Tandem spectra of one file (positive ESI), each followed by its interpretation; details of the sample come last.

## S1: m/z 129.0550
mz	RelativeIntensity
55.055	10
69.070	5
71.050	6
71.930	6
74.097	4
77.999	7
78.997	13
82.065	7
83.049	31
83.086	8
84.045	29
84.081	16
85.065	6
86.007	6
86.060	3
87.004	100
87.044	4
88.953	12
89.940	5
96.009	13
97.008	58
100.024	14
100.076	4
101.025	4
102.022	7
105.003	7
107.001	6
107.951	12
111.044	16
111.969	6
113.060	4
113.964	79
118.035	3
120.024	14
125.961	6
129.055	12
Mass differences fit H2O to 111.044, CH2O2 to 83.049, C2H2O3 to 55.055. Low-mass fragments fit 111.044 C6H7O2+, 85.065 C5H9O+, 84.045 C4H6NO+, 83.049 C5H7O+, 71.050 C4H7O+, 69.070 C5H9+, 55.055 C4H7+. Retention time: 1.9 min.

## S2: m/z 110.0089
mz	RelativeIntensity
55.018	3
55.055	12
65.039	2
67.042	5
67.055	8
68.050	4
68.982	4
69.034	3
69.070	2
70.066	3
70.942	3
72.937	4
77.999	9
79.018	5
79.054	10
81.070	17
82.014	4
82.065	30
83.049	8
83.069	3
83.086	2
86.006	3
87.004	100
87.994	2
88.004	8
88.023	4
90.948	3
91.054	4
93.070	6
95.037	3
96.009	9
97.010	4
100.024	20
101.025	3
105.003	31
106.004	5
Likely magnesium adduct ion: MgC3H4NO2+. Confidence 0.79. Retention time: 1.9 min.

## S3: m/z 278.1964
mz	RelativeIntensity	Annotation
57.034	9	C3H5O+
70.065	11
72.081	8
80.948	9
81.070	13	C6H9+
83.049	17	C5H7O+
84.081	12
95.086	19	C7H11+
97.065	100	C6H9O+
98.068	8
99.044	13	C5H7O2+
101.060	34	C5H9O2+
103.039	10	C4H7O3+
109.065	21	C7H9O+
109.102	11	C8H13+
111.044	8	C6H7O2+
113.060	16	C6H9O2+
115.076	40	C6H11O2+
121.102	8
123.081	45
125.060	31	C7H9O2+
127.076	8	C7H11O2+
129.091	8	C7H13O2+
137.097	18
139.076	14	C8H11O2+
141.091	8	C8H13O2+
143.071	15	C7H11O3+
149.024	27
155.071	13
165.091	17	C10H13O2+
167.071	11
183.102	8	C10H15O3+ (C3H13NO2 lost)
191.065	9
215.091	8
215.128	10	C11H19O4+ (C2H9NO lost)
261.098	8
Ion C13H28NO5+, likely [M+NH4]+ of C13H24O5; structure open. This scan alone may not settle the call. Confidence 0.82. Retention time: 1.9 min.

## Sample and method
Organism or sample type: Mus musculus
Mass spectrometer: Q Exactive
Treatment: mono-colonized with Prevotella copri
Material: feces
Project: Mono-Colonized GF Reporter Mice
